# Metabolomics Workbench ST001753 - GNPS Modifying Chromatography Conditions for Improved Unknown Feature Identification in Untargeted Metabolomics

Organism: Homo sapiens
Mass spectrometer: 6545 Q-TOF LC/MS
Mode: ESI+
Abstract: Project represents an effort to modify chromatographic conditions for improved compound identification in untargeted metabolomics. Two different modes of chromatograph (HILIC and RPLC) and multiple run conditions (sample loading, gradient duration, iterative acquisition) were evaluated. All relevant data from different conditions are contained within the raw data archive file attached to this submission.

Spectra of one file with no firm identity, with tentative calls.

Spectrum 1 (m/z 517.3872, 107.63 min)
88.1121	2
219.1335	2
235.1308	1
237.1454	27	C12H22NaO3+
238.1451	1
239.1607	38	C12H24NaO3+
240.1643	3
293.2072	3	C16H30NaO3+
301.2126	11	C18H30NaO2+
302.2157	1
303.2281	3	C18H32NaO2+
321.2378	6	C18H34NaO3+
405.1811	2
517.3852	100	precursor
Interpretation: C30H54NaO5+; most likely C30H54O5 as [M+Na]+. No structure assigned. This ion alone may not settle the call.

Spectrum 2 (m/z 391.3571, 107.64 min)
57.0697	30	C4H9+
67.0543	21	C5H7+
69.0701	12	C5H9+
71.0857	22	C5H11+
81.0697	43	C6H9+
83.0858	17	C6H11+
95.0853	31	C7H11+
97.0648	6	C6H9O+
97.1015	7	C7H13+
109.1008	27	C8H13+
121.1020	5
123.1165	25	C9H15+
133.1015	7	C10H13+
137.1317	10	C10H17+
149.0226	100
151.1459	6
167.0337	7
173.1329	6	C13H17+
177.1276	6	C12H17O+
209.1526	6	C13H21O2+
221.2240	5
237.1832	6	C15H25O2+
249.2574	7	C18H33+
251.2002	5	C16H27O2+
265.2139	12
279.2305	13	C18H31O2+
335.2914	5
391.3556	63	precursor
Interpretation: Ion formula C26H47O2+; adduct and structure open. Class: Fatty Acyls.

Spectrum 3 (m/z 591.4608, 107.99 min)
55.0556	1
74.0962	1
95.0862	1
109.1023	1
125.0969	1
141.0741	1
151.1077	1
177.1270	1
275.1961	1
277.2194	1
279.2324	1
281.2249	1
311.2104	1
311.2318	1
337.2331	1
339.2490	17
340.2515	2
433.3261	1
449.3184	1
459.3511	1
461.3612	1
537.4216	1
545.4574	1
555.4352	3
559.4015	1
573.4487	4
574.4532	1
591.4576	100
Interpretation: Precursor loses H2O to 573.4487.

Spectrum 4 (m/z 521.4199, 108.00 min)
67.0553	5
69.0696	7	C5H9+
81.0696	10	C6H9+
95.0859	6	C7H11+
99.0440	8	C5H7O2+
109.1018	11	C8H13+
111.1186	5
121.1023	7
123.1179	6
131.0858	4	C10H11+
223.1669	5
237.1825	6
249.1830	6
259.2010	5
265.2146	9	C17H29O2+
277.2127	6
279.2321	8	C18H31O2+
321.2769	7	C21H37O2+
341.2456	6
355.2628	6
369.2790	4
405.3700	12	C27H49O2+
419.3134	5	C26H43O4+
467.3867	42	C32H51O2+ (3 H2O lost)
485.3998	15	C32H53O3+ (2 H2O lost)
503.4082	100	C32H55O4+ (H2O lost)
504.4080	7
521.4146	14	precursor
Interpretation: Best ion formula, uncertain: C32H57O5+. This scan alone may not settle the call.

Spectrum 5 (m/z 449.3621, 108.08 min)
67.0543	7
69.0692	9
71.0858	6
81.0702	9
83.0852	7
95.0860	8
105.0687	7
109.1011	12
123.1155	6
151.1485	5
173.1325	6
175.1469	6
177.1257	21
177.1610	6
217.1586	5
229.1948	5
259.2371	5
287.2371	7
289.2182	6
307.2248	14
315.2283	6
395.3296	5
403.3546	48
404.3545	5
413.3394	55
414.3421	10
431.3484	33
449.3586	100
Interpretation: Precursor loses 2 H2O to 413.3394, CH2O2 to 403.3546. Low-mass fragments fit 173.1325 C13H17+, 151.1485 C11H19+, 109.1011 C8H13+, 95.0860 C7H11+, 83.0852 C6H11+, 81.0702 C6H9+, 71.0858 C5H11+, 69.0692 C5H9+, 67.0543 C5H7+.

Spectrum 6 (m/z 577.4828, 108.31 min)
57.0703	11	C4H9+
67.0545	11	C5H7+
69.0699	10	C5H9+
71.0869	6
81.0697	7	C6H9+
83.0870	10
93.0688	6	C7H9+
95.0852	8	C7H11+
97.1009	8	C7H13+
111.1154	6
123.1160	6	C9H15+
135.1180	7
147.1162	33	C11H15+
151.1120	8	C10H15O+
165.1263	32	C11H17O+
171.0986	7
183.1357	14
193.1202	7
263.2374	10	C18H31O+
265.2365	8
279.2315	27	C18H31O2+
349.3439	7
429.3737	6	C29H49O2+
523.4503	6	C36H59O2+ (3 H2O lost)
541.4553	11
559.4681	51	C36H63O4+ (H2O lost)
560.4746	7
577.4784	100	precursor
Interpretation: Best ion formula, uncertain: C36H65O5+.

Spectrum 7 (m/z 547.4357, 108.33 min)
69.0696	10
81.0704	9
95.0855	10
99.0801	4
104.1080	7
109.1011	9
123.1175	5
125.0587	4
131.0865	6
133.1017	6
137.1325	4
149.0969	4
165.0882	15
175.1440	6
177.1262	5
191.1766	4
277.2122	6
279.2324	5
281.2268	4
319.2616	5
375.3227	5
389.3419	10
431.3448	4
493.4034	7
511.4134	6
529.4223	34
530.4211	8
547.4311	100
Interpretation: Precursor loses H2O to 529.4223, 2 H2O to 511.4134, 3 H2O to 493.4034. Low-mass fragments fit 137.1325 C10H17+, 109.1011 C8H13+, 99.0801 C6H11O+, 95.0855 C7H11+, 81.0704 C6H9+, 69.0696 C5H9+.

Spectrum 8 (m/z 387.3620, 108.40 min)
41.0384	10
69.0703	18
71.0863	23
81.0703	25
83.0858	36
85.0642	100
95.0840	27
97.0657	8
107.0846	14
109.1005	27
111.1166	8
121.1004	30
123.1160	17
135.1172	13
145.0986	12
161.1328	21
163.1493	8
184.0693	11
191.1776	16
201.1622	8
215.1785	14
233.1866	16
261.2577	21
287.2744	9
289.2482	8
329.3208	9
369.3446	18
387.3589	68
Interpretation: Tentative formulas, best first: C27H47O+ 0.82. Assuming C27H47O+: assigned ions: 329.3208 C24H41+, 261.2577 C19H33+, 215.1785 C16H23+, 161.1328 C12H17+, 135.1172 C10H15+, 123.1160 C9H15+, 121.1004 C9H13+, 111.1166 C8H15+, 109.1005 C8H13+, 107.0846 C8H11+, 85.0642 C5H9O+, 83.0858 C6H11+, 81.0703 C6H9+, 71.0863 C5H11+, 69.0703 C5H9+, 41.0384 C3H5+.

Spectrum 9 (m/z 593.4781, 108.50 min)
57.0700	2	C4H9+
67.0547	2	C5H7+
74.0966	8
81.0686	3
95.0848	5	C7H11+
100.1115	2
111.1183	2
139.1093	3
155.1065	10	C9H15O2+
171.1016	2	C9H15O3+
185.1182	4
217.1913	2
263.2343	4
277.2151	5	C18H29O2+
279.2315	9	C18H31O2+
293.2088	3
295.2251	6	C18H31O3+
340.2498	2
389.3375	4
403.3556	3	C27H47O2+
417.3637	2
521.4308	2
539.4506	5
557.4557	18	C36H61O4+ (2 H2O lost)
558.4590	3
575.4655	23	C36H63O5+ (H2O lost)
576.4694	4
593.4734	100	precursor
Interpretation: Best ion formula, uncertain: C36H65O6+.

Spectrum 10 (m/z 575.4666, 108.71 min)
79.0535	11	C6H7+
81.0695	35	C6H9+
83.0848	27	C6H11+
85.1009	17	C6H13+
97.0998	39
109.1012	17	C8H13+
121.0985	11
139.1106	33	C9H15O+
148.0032	11
171.1019	16	C9H15O3+
179.1429	12	C12H19O+
185.1169	36	C10H17O3+
251.2012	11	C16H27O2+
263.2349	13
277.2165	19	C18H29O2+
279.2314	34	C18H31O2+
305.2446	20
373.3447	20	C26H45O+
389.3405	15	C26H45O2+
403.3579	14	C27H47O2+
443.3518	10	C29H47O3+
447.3451	12	C28H47O4+
461.3589	35
463.3340	10
521.4329	13	C36H57O2+ (3 H2O lost)
539.4465	40	C36H59O3+ (2 H2O lost)
557.4549	100	C36H61O4+ (H2O lost)
558.4556	15
Interpretation: Best ion formula, uncertain: C36H63O5+. This spectrum alone may not be enough to confirm it.

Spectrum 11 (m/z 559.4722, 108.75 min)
67.0545	3	C5H7+
69.0687	2
81.0696	3	C6H9+
95.0848	17	C7H11+
100.1112	2
104.1063	4
107.0851	2	C8H11+
109.1012	3	C8H13+
121.1002	2	C9H13+
133.1004	2	C10H13+
185.1293	3
221.2255	2	C16H29+
241.1933	2
251.2016	2
263.1982	4
275.2695	2
279.2302	2	C18H31O2+
315.2643	2
319.2226	2
319.2574	2
447.3512	2
449.3583	4
463.3737	2
501.3297	4
523.4451	4
541.4588	8	C36H61O3+ (H2O lost)
542.4578	2
559.4691	100	precursor
Interpretation: Best ion formula, uncertain: C36H63O4+.

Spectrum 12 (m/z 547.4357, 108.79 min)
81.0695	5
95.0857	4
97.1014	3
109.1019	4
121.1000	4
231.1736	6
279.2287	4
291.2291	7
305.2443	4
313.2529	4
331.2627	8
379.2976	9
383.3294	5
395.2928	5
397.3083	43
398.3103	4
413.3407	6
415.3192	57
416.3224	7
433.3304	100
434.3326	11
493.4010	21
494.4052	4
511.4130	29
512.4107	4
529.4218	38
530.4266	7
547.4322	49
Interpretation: Precursor loses 2 H2O to 511.4130, 3 H2O to 493.4010. Low-mass fragments fit 81.0695 C6H9+.

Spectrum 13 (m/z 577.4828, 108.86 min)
69.0699	9	C5H9+
81.0701	20	C6H9+
83.0849	16	C6H11+
95.0854	15	C7H11+
97.0631	8
97.1003	17	C7H13+
109.1014	17	C8H13+
121.1021	10
139.1108	17	C9H15O+
155.1078	7
171.1010	13	C9H15O3+
185.1167	14	C10H17O3+
245.2243	9
279.2295	20
387.3183	7
391.3533	15
403.3583	10
405.3740	10
435.3489	7
449.3617	18	C28H49O4+
463.3755	17	C29H51O4+
464.3810	8
477.3961	8
523.4449	13
541.4612	20	C36H61O3+ (2 H2O lost)
559.4670	100
560.4725	9
577.4783	92	precursor
Interpretation: Best ion formula, uncertain: C36H65O5+.

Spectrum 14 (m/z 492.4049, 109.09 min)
59.0480	8
67.0539	11	C5H7+
81.0697	15	C6H9+
83.0852	10	C6H11+
85.0655	6	C5H9O+
95.0866	20
109.1016	7	C8H13+
113.0593	5	C6H9O2+
121.1005	12	C9H13+
133.1014	8	C10H13+
135.1149	8
137.1312	5	C10H17+
139.0774	7
159.1151	8
163.1124	6	C11H15O+
165.1251	5
167.1063	8	C10H15O2+
169.1197	6
173.1332	9
181.1218	14	C11H17O2+
195.1345	12
201.1577	5
205.1570	8
215.1783	24	C16H23+
223.1671	12
251.1992	100	C16H27O2+
457.3702	8
475.3756	10	C30H51O4+ (NH3 lost)
Interpretation: C30H54NO4+; most likely C30H50O4 as [M+NH4]+. No structure assigned.

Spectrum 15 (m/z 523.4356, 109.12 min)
67.0549	12	C5H7+
71.0856	19	C5H11+
81.0692	16	C6H9+
95.0842	12
97.0628	8
97.1006	9	C7H13+
104.1062	13
111.1157	9	C8H15+
115.0379	12	C5H7O3+
117.0542	11	C5H9O3+
121.1003	11	C9H13+
123.1166	15	C9H15+
125.0582	11
135.1142	17
137.1321	10	C10H17+
149.1313	8	C11H17+
184.0719	8
219.1726	10
235.1667	9
251.2024	9
345.2755	10
373.3084	13
389.3392	17	C26H45O2+
459.4191	18	C31H55O2+ (CH2O2 + H2O lost)
469.4055	47
487.4123	32	C32H55O3+ (2 H2O lost)
505.4247	100	C32H57O4+ (H2O lost)
506.4325	10
Interpretation: Best ion formula, uncertain: C32H59O5+.

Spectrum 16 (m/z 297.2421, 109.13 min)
43.0180	13	C2H3O+
43.0546	24	C3H7+
55.0543	51	C4H7+
57.0333	22	C3H5O+
67.0547	60	C5H7+
69.0703	70	C5H9+
71.0489	12	C4H7O+
79.0545	16	C6H7+
81.0697	88	C6H9+
83.0860	46	C6H11+
85.0643	21	C5H9O+
91.0546	15	C7H7+
93.0695	52	C7H9+
95.0855	100	C7H11+
97.1009	44	C7H13+
107.0859	37	C8H11+
109.1011	75	C8H13+
117.0703	12	C9H9+
121.1018	17	C9H13+
123.1164	37	C9H15+
125.0956	25	C8H13O+
135.1164	48	C10H15+
137.1319	22	C10H17+
149.1320	14	C11H17+
153.1285	19
171.1024	14
261.2189	19
279.2315	34	C18H31O2+ (H2O lost)
Interpretation: Tentatively the lipid FA 18:1;O2 (C18H34O4, [M+H-H2O]+).

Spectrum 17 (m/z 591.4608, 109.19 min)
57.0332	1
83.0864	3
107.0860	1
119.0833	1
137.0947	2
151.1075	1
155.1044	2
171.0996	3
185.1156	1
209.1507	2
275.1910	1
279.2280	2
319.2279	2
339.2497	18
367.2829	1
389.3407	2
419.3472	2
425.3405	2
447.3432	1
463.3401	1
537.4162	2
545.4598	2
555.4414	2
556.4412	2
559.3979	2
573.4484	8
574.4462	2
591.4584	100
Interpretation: Precursor loses H2O to 573.4484. Low-mass fragments fit 151.1075 C5H15N2O3+, 107.0860 C8H11+, 57.0332 C3H5O+.

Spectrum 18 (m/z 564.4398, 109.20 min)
86.0964	3
104.1072	87	C5H14NO+
184.0721	5	C5H15NO4P+
564.4375	100	precursor
Interpretation: C30H63NO6P+; most likely C30H62NO6P as [M+H]+. No structure assigned. Class: Glycerophospholipids.

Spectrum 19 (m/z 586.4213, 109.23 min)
86.0966	11	C5H12N+
104.1069	60	C5H14NO+
199.0188	2
527.3464	64	C27H53NaO6P+ (C3H9N lost)
528.3526	6
586.4192	100	precursor
Interpretation: Likely the lipid LPC O-22:1 (C30H62NO6P, [M+Na]+).
